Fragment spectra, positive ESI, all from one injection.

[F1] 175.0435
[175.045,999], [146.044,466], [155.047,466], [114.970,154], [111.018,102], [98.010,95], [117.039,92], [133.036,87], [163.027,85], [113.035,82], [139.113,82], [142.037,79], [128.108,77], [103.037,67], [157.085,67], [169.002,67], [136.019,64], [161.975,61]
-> No confident match or formula. tR 131 s.

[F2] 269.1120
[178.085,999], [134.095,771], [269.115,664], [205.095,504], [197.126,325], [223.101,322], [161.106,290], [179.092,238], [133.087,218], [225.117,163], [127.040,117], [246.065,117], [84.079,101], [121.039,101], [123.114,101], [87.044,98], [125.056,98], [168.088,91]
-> Mass differences fit CH2O2 + H2O to 205.095. Fragments with one fitting formula: 161.106 C10H13N2+, 134.095 C9H12N+, 87.044 C4H7O2+. Candidate ion formulas, none certain: C12H17N2O5+, score 0.39. tR 132 s.

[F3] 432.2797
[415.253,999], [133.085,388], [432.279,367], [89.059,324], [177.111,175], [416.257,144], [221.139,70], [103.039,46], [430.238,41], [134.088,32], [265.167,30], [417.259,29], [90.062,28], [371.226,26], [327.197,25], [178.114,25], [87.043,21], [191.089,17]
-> [M+NH4]+ of C18H38O10, probably Nonaethylene glycol, OCCOCCOCCOCCOCCOCCOCCOCCOCCO. Class: Organooxygen compounds. (p = 0.87). tR 157 s.
Peak formulas, by exact mass: 89.059 C4H9O2+ | 103.039 C4H7O3+ | 133.085 C6H13O3+ | 177.111 C8H17O4+ | 415.253 C18H39O10+ | 432.279 C18H42NO10+ precursor
Candidates for C18H38O10 [M+NH4]+, with the chance of each: Nonaethylene glycol, OCCOCCOCCOCCOCCOCCOCCOCCOCCO 87% | none of these 13%

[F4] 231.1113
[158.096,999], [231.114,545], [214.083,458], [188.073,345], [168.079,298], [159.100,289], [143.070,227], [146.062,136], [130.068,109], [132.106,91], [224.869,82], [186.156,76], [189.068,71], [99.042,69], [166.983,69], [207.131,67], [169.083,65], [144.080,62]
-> Mass differences fit NH3 to 214.083. Fragments with one fitting formula: 158.096 C11H12N+, 144.080 C10H10N+. tR 131 s.

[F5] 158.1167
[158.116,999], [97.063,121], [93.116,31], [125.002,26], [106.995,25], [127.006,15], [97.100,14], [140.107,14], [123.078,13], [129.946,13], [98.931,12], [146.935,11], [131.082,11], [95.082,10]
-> Ion C8H16NO2+, likely [M+H]+ of C8H15NO2; structure open. (p = 0.80). tR 133 s.
Peak formulas, by exact mass: 97.063 C6H9O+ | 97.100 C7H13+ | 140.107 C8H14NO+ | 158.116 C8H16NO2+ precursor

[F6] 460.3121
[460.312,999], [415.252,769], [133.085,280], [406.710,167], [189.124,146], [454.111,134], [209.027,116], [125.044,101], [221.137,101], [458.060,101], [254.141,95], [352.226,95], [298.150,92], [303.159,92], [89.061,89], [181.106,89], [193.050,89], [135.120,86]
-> Ion C20H46NO10+, likely [M+NH4]+ of C20H42O10; structure open. Class: Organooxygen compounds. This scan alone may not settle the call. (p = 0.82). tR 156 s.
Peak formulas, by exact mass: 125.044 C3H9O5+ | 133.085 C6H13O3+ | 181.106 C7H17O5+ | 193.050 C10H9O4+ | 209.027 C6H9O8+ | 221.137 C10H21O5+ | 415.252 C18H39O10+ | 460.312 C20H46NO10+ precursor
Candidates for C20H42O10 [M+NH4]+, with the chance of each: PEG-10EO, CCOCCOCCOCCOCCOCCOCCOCCOCCOCCO 44% | none of these 56%

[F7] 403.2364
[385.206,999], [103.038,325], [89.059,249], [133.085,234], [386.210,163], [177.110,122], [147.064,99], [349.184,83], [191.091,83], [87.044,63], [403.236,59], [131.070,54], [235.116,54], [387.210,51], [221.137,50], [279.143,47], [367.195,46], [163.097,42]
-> Likely magnesium adduct ion: MgC14H36N4O6Na+. (p = 0.73). tR 149 s.

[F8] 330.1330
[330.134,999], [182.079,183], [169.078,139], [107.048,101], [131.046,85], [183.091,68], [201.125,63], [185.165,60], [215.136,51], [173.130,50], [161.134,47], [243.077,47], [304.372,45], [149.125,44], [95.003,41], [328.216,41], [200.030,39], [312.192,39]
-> Ion formula C18H20NO5+; adduct and structure open. This scan alone may not settle the call. tR 143 s.

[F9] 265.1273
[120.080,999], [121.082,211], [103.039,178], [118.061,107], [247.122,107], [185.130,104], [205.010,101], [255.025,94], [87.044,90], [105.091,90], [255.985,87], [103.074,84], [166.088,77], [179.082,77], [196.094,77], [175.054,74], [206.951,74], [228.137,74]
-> Fragments with one fitting formula: 120.080 C8H10N+, 105.091 C5H13O2+, 103.039 C4H7O3+, 87.044 C4H7O2+. tR 130 s.

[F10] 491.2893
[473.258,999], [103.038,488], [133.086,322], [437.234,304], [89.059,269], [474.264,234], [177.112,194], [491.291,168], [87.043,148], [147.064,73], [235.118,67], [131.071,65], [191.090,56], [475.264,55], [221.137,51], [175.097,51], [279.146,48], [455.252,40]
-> Tentative composition C28H44O5P+. This spectrum alone may not be enough to confirm it. tR 163 s.

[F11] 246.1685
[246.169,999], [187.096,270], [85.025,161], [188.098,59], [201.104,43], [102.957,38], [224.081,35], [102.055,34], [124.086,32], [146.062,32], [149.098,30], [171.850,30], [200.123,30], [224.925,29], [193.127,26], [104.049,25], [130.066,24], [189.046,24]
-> Tentative composition C12H24NO4+. tR 123 s.

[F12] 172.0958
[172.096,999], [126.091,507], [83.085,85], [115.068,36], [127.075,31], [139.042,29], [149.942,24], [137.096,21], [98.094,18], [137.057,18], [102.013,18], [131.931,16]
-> Ion C8H14NO3+, likely [M+H]+ of C8H13NO3; structure open. Class: Carboxylic acids and derivatives. This scan alone may not settle the call. (p = 0.90). tR 131 s.
Peak formulas, by exact mass: 83.085 C6H11+ | 126.091 C7H12NO+ | 127.075 C7H11O2+ | 172.096 C8H14NO3+ precursor

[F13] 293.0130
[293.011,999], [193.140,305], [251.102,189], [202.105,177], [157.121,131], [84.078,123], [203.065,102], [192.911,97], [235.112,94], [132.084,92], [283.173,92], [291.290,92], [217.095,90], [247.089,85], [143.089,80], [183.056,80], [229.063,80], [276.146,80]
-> Ion formula C9H10N4NaO2S2+; adduct and structure open. Another ion of the same compound would help confirm this. tR 148 s.

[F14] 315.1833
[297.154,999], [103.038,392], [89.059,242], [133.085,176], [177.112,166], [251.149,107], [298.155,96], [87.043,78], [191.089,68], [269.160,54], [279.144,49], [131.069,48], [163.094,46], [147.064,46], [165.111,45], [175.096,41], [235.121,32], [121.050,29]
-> Likely magnesium adduct ion: MgC15H31O3S+. (p = 0.50). tR 128 s.

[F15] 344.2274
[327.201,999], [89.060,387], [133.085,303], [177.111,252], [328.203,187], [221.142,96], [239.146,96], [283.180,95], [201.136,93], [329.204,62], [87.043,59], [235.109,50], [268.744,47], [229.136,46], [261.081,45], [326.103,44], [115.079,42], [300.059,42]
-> [M+NH4]+ of C14H30O8, probably heptaethylene glycol, OCCOCCOCCOCCOCCOCCOCCO. Class: Organooxygen compounds. This scan alone may not settle the call. (p = 0.89). tR 138 s.
Peak formulas, by exact mass: 87.043 C4H7O2+ | 89.060 C4H9O2+ | 133.085 C6H13O3+ | 177.111 C8H17O4+ | 239.146 C10H23O6+ | 327.201 C14H31O8+
Candidates for C14H30O8 [M+NH4]+, with the chance of each: heptaethylene glycol, OCCOCCOCCOCCOCCOCCOCCO 89% | none of these 11%

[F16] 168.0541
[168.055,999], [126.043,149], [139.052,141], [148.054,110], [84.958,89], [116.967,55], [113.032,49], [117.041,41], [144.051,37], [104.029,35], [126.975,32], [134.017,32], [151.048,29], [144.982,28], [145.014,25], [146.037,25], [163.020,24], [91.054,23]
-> Mass differences fit C2H2O to 126.043. Fragments with one fitting formula: 91.054 C7H7+. tR 130 s.

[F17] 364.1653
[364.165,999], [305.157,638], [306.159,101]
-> Ion formula C21H22N3O3+; adduct and structure open. This scan alone may not settle the call. tR 142 s.

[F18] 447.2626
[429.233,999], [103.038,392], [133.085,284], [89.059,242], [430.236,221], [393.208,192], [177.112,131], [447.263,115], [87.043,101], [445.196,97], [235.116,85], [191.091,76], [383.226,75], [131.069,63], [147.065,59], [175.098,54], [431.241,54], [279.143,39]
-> Fragments with one fitting formula: 103.038 C4H7O3+, 89.059 C4H9O2+, 87.043 C4H7O2+. tR 157 s.

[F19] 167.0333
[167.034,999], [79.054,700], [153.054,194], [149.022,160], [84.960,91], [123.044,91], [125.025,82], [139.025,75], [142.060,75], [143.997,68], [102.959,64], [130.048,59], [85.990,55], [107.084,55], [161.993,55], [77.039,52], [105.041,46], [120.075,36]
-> Ion C8H7O4+, likely [M+H]+ of C8H6O4; structure open. (p = 0.87). tR 132 s.
Peak formulas, by exact mass: 79.054 C6H7+ | 123.044 C7H7O2+ | 149.022 C8H5O3+ | 167.034 C8H7O4+ precursor
Candidates for C8H6O4 [M+H]+, with the chance of each: Terephthalic acid, O=C(O)c1ccc(C(=O)O)cc1 21% | Piperonylic Acid, O=C(O)c1ccc2c(c1)OCO2 5% | none of these 74%

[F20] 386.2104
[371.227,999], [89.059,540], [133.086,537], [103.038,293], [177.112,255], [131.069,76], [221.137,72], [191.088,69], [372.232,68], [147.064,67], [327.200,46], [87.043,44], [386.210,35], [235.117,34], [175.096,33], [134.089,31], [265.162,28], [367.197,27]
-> Likely magnesium adduct ion: MgC13H34N2O9+. (p = 0.74). tR 149 s.

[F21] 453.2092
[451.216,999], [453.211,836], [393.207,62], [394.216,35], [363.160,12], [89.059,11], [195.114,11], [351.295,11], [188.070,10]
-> Ion formula C18H38KO10+; adduct and structure open. Another ion of the same compound would help confirm this. tR 156 s.

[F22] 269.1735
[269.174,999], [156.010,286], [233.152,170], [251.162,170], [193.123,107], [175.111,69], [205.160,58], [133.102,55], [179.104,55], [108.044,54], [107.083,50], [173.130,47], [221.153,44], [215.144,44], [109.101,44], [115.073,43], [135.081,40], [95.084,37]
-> Ion formula C15H25O4+; adduct and structure open. This scan alone may not settle the call. tR 146 s.

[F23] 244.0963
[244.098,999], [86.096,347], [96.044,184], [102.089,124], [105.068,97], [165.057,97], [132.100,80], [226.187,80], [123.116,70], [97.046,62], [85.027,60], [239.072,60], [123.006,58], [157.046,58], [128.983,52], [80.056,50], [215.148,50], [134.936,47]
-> Fragments with one fitting formula: 86.096 C5H12N+. tR 138 s.

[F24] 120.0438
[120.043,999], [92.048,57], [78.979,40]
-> Tentative composition C7H6NO+. This scan alone may not settle the call. tR 127 s.

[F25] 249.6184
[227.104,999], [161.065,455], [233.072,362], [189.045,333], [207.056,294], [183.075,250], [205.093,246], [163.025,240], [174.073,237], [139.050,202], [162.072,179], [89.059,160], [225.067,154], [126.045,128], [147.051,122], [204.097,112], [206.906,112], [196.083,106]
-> Unassigned. tR 162 s.

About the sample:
Organism or sample type: Homo sapiens
Acquired on: maXis
Study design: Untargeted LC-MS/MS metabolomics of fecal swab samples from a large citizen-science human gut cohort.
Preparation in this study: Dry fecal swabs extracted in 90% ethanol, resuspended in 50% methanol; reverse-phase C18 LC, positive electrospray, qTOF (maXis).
Clinical group: unhealthy (not otherwise specified)
Extract: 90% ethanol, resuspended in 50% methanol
Material: feces
Project: AmericanGut3K dataset
Accession: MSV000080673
